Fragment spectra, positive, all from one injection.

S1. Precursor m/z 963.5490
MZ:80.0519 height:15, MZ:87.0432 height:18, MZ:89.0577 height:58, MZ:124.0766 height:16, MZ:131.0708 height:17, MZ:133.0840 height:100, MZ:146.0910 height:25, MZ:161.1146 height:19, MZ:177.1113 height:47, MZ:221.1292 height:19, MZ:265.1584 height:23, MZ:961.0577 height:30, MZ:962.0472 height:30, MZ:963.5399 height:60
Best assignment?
Small ions: 131.0708 C6H11O3+, 124.0766 C7H10NO+, 87.0432 C4H7O2+. No confident formula. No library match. Elutes at 4.4 min.

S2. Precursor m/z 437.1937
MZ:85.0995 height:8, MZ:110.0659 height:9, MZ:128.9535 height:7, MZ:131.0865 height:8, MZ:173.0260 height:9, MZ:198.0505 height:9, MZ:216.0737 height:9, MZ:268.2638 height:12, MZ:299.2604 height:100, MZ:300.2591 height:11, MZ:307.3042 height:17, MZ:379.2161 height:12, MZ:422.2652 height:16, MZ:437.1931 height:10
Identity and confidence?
Best ion formula, uncertain: C24H30NaO6+. Some main peaks are unassigned, so the spectrum may be mixed. Elutes at 5.6 min.

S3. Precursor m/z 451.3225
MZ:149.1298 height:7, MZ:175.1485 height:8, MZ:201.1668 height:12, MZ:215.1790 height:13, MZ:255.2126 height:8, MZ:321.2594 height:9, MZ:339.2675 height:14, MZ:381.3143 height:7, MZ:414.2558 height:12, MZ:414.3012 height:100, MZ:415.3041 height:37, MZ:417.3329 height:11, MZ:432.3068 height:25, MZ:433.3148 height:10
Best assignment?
Best ion formula, uncertain: C26H44NO5+. What was isolated is the M+1 isotope of that ion. Elutes at 4.7 min.

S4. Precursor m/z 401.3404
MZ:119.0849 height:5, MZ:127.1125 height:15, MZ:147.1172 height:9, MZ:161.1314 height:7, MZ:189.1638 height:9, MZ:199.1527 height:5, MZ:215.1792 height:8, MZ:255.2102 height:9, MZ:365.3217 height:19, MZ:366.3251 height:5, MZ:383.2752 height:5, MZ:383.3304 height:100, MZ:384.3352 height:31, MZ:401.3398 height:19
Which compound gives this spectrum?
[M+H]+ of C27H44O2; a weak lead is 24-oxocholesterol (LMST01010133), CC(C)C(=O)CCC(C)C1CCC2C3CC=C4CC(O)CCC4(C)C3CCC12C or something close to it. Elutes at 5.3 min.
Structure candidates for C27H44O2 [M+H]+, most likely first: 24-oxocholesterol (LMST01010133), CC(C)C(=O)CCC(C)C1CCC2C3CC=C4CC(O)CCC4(C)C3CCC12C 0.26; something else 0.74
Fragment ions: 401.3398 precursor; 383.3304 C27H43O+ (loss of H2O); 365.3217 C27H41+ (loss of 2 H2O); 255.2102 C19H27+ (loss of C8H18O2); 215.1792 C16H23+ (loss of C11H22O2); 189.1638 C14H21+; 161.1314 C12H17+; 147.1172 C11H15+; 127.1125 C8H15O+; 119.0849 C9H11+

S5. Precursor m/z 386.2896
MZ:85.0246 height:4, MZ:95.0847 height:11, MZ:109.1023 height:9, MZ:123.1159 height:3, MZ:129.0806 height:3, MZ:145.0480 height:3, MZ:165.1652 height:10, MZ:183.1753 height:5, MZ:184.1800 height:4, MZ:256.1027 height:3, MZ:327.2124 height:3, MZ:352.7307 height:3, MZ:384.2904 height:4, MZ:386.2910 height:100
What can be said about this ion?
Best ion formula, uncertain: C21H40NO5+. Elutes at 4.7 min.

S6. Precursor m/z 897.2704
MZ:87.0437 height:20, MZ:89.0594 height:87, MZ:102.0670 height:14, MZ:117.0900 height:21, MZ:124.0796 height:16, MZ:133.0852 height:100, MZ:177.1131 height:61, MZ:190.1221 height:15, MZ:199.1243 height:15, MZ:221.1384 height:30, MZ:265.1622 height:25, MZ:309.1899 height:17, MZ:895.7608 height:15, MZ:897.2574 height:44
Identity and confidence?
Small ions: 89.0594 C4H9O2+, 87.0437 C4H7O2+. No confident formula. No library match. Elutes at 4.3 min.

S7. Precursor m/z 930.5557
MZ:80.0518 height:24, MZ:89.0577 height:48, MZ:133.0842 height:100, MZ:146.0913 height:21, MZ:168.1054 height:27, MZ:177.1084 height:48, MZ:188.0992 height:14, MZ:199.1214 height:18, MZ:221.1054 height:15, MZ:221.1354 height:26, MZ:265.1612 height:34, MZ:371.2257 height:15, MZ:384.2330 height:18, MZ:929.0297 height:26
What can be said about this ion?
Small ions: 146.0913 C5H12N3O2+. No confident formula. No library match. Elutes at 4.4 min.

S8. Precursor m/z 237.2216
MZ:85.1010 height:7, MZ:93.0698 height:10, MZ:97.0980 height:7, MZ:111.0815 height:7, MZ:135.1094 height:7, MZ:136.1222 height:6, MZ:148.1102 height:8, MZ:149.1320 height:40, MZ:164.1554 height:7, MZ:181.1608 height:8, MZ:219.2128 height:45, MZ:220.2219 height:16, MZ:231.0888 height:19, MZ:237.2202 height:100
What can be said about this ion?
C16H29O+; most likely C16H28O as [M+H]+. No structure assigned. Elutes at 5.7 min.

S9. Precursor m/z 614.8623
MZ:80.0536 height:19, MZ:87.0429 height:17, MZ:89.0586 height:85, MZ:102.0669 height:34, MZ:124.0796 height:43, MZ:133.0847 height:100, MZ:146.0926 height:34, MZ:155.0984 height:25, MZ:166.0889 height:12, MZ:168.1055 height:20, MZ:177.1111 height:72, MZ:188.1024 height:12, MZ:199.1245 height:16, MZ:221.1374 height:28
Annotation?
Small ions: 89.0586 C4H9O2+, 87.0429 C4H7O2+. No confident formula. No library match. Elutes at 4.3 min.

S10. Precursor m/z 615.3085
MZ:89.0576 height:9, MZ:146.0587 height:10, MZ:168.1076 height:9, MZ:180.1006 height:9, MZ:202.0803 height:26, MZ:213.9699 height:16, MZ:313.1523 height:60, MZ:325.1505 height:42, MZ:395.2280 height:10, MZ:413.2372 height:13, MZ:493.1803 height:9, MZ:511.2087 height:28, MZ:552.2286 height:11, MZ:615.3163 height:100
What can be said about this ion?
No confident formula. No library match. Elutes at 4.7 min.

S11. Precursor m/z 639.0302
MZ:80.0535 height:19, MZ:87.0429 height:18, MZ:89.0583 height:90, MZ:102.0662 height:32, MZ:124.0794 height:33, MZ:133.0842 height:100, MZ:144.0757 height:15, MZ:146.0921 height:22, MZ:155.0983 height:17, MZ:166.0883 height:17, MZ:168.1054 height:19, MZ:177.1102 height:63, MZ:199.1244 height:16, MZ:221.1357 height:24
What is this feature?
Small ions: 144.0757 C5H10N3O2+, 87.0429 C4H7O2+. No confident formula. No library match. Elutes at 4.3 min.

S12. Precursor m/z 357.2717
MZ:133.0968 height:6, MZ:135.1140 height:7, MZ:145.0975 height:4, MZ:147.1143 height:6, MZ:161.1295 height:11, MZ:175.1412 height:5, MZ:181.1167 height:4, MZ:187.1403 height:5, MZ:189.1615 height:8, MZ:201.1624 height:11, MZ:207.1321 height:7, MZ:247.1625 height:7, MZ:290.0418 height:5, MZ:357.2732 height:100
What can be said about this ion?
Small ions: 133.0968 C5H13N2O2+. No confident formula. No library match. Elutes at 4.4 min.

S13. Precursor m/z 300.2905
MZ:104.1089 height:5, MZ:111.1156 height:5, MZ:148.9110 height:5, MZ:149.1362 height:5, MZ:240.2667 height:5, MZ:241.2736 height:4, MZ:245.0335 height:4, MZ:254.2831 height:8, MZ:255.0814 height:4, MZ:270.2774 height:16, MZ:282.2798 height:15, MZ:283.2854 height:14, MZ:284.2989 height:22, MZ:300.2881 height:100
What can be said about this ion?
Ion formula C18H38NO2+; adduct and structure open. Elutes at 5.8 min.

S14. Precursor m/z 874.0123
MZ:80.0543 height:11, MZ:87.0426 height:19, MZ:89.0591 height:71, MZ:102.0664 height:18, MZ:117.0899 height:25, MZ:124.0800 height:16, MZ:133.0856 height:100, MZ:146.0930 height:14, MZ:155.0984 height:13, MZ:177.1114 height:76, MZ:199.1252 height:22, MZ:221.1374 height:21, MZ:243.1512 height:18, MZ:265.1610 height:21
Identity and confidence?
Small ions: 89.0591 C4H9O2+. No confident formula. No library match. Elutes at 4.3 min.

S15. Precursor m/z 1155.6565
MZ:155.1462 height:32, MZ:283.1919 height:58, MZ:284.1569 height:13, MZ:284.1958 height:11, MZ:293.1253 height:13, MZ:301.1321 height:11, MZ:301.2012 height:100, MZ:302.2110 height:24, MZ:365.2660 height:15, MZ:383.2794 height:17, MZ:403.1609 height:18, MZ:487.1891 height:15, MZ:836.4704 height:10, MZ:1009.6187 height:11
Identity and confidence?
No confident formula. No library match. Elutes at 5.5 min.

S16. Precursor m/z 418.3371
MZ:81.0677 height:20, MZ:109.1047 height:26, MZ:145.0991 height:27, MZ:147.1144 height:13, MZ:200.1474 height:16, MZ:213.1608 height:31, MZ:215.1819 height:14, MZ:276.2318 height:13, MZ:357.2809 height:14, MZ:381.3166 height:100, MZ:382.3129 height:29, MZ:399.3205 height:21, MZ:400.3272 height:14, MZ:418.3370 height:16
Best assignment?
Losses from the precursor: H2O to 400.3272. No confident formula. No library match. Elutes at 4.7 min.

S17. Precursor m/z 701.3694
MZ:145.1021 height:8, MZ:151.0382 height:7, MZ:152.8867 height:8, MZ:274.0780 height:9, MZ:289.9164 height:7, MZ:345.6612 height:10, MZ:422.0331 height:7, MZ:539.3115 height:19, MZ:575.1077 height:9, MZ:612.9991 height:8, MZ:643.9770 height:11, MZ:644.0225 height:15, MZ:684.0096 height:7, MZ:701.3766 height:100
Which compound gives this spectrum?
Best ion formula, uncertain: C33H58NaO14+. A better scan would help confirm this. Elutes at 5.4 min.

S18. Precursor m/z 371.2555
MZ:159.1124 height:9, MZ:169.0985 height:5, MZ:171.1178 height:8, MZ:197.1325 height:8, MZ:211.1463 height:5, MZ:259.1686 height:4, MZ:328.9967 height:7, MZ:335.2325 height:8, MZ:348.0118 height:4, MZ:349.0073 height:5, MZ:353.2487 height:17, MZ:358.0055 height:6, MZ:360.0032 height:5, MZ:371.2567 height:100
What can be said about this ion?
Best ion formula, uncertain: C22H36NaO3+. A better scan would help confirm this. Elutes at 4.5 min.

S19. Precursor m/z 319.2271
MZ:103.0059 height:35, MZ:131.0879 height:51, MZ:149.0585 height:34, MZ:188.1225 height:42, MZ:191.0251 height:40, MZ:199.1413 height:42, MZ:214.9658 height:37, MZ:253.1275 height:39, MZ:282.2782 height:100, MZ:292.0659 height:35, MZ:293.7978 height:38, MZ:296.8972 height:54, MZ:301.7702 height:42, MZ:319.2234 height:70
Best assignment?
Best ion formula, uncertain: C20H31O3+. Elutes at 5.4 min.

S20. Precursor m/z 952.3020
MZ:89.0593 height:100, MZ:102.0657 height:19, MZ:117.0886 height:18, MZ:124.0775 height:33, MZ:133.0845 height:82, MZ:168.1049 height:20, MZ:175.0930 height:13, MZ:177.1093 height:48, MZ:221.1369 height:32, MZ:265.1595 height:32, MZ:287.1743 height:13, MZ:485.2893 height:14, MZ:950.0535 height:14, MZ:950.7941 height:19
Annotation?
Small ions: 102.0657 C3H8N3O+, 89.0593 C4H9O2+. No confident formula. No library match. Elutes at 4.4 min.

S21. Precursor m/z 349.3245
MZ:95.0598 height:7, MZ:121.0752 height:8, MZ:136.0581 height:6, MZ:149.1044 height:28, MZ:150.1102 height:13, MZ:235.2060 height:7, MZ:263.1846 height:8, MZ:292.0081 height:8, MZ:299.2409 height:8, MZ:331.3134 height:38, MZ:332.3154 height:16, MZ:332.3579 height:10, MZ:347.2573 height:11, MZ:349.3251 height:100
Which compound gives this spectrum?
Losses from the precursor: H2O to 331.3134. Small ions: 121.0752 C7H9N2+, 95.0598 C5H7N2+. No confident formula. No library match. Elutes at 5.9 min.

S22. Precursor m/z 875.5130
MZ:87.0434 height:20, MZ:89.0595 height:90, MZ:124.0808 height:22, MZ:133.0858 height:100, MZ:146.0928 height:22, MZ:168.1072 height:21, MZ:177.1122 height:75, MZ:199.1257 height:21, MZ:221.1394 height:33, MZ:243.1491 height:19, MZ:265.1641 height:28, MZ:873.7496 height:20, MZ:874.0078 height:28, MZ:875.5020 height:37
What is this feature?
Small ions: 89.0595 C4H9O2+, 87.0434 C4H7O2+. No confident formula. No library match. Elutes at 4.3 min.

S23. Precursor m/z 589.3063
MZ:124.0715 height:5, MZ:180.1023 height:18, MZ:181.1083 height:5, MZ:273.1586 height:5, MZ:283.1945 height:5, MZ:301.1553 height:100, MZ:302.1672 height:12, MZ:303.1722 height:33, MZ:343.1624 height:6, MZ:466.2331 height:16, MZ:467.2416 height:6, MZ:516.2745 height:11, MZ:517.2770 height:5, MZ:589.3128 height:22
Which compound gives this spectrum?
C33H41N4O6+; most likely C33H40N4O6 as [M+H]+. No structure assigned. A better scan would help confirm this. Elutes at 6.1 min.
Structure candidates for C33H40N4O6 [M+H]+, most likely first: C=CC1=C(C)C(Cc2[nH]c(Cc3[nH]c(CC4NC(=O)C(C)=C4C=C)c(C)c3CCC(=O)O)c(CCC(=O)O)c2C)NC1=O 0.13; something else 0.87
Fragment ions: 516.2745 C32H38NO5+ (loss of CH3N3O); 466.2331 C26H32N3O5+ (loss of C7H9NO); 343.1624 C14H23N4O6+; 302.1672 C22H22O+•; 301.1553 C17H21N2O3+; 273.1586 C16H21N2O2+; 180.1023 C10H14NO2+

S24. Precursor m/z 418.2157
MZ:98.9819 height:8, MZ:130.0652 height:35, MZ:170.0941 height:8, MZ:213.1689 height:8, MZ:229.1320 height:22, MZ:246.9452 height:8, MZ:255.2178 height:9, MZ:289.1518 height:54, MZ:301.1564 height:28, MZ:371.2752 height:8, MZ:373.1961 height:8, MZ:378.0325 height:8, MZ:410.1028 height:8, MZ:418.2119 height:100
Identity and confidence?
Best ion formula, uncertain: C25H28N3O3+. A better scan would help confirm this. Elutes at 4.8 min.

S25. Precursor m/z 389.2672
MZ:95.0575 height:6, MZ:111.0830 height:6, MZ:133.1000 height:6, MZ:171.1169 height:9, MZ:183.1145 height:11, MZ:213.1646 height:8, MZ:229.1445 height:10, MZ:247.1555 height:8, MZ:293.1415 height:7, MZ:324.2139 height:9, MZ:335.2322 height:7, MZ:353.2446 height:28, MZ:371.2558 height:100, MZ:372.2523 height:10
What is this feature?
Ion formula C24H37O4+; adduct and structure open. A better scan would help confirm this. Elutes at 4.5 min.
Structure candidates for C24H36O4 [M+H]+, most likely first: 3,12-Diketocholanic acid, CC(CCC(=O)O)C1CCC2C3CCC4CC(=O)CCC4(C)C3CC(=O)C12C 0.19; 3beta-Hydroxy-11-oxo-5beta-chol-8-en-24-oic Acid, CC(CCC(=O)O)C1CCC2C3=C(C(=O)CC21C)C1(C)CCC(O)CC1CC3 0.06; 3alpha-Hydroxy-15-oxo-5beta-chol-8-en-24-oic Acid, CC(CCC(=O)O)C1CC(=O)C2C3=C(CCC21C)C1(C)CCC(O)CC1CC3 0.03; 3,11-Dioxo-5beta-cholan-24-oic Acid, CC(CCC(=O)O)C1CCC2C3CCC4CC(=O)CCC4(C)C3C(=O)CC12C 0.03; 3beta-Hydroxy-7-oxochol-5-en-24-oic Acid, CC(CCC(=O)O)C1CCC2C3C(=O)C=C4CC(O)CCC4(C)C3CCC12C 0.03; something else 0.66
Fragment ions: 371.2558 C24H35O3+ (loss of H2O); 229.1445 C12H21O4+ (loss of C12H16); 213.1646 C16H21+ (loss of C8H16O4); 171.1169 C13H15+

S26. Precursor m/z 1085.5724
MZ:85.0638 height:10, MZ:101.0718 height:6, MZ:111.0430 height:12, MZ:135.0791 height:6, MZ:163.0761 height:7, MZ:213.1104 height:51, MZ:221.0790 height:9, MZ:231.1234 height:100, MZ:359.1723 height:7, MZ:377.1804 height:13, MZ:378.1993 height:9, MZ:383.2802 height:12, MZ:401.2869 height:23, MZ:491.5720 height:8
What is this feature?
C51H89O24+; most likely C51H88O24 as [M+H]+. No structure assigned. A better scan would help confirm this. Elutes at 5.9 min.
Fragment ions: 401.2869 C22H41O6+; 383.2802 C22H39O5+; 377.1804 C17H29O9+; 231.1234 C11H19O5+; 163.0761 C10H11O2+; 111.0430 C6H7O2+; 85.0638 C5H9O+

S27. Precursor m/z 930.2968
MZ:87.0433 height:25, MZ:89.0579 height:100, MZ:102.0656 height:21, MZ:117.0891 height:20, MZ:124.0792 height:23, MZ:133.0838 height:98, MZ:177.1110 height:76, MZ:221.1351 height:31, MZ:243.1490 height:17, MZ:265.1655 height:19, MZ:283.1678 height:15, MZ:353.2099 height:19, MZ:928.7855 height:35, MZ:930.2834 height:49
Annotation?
Small ions: 102.0656 C3H8N3O+, 87.0433 C4H7O2+. No confident formula. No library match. Elutes at 4.3 min.

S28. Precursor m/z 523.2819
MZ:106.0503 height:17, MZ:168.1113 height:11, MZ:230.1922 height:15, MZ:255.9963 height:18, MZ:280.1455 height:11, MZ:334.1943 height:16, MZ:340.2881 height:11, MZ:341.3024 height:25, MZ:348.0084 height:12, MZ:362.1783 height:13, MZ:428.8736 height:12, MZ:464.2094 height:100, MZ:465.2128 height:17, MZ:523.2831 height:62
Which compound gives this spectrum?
Losses from the precursor: C3H9N to 464.2094. Small ions: 106.0503 C3H8NO3+. No confident formula. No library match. Elutes at 5.0 min.

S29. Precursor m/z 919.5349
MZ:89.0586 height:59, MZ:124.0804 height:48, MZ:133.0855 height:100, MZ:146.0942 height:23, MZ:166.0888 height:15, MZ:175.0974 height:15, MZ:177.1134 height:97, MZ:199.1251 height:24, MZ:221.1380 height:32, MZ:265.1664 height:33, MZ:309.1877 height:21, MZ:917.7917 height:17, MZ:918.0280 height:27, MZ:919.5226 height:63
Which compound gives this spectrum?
Small ions: 89.0586 C4H9O2+. No confident formula. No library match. Elutes at 4.3 min.

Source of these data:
Sample origin: Homo sapiens
Mass spectrometer: impact
Method: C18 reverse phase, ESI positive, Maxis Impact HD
Time: day 18
Clinical group: healthy
Extract: ethanol-water (9:1)
Material: feces
Data set: Malawi Legume Study
MassIVE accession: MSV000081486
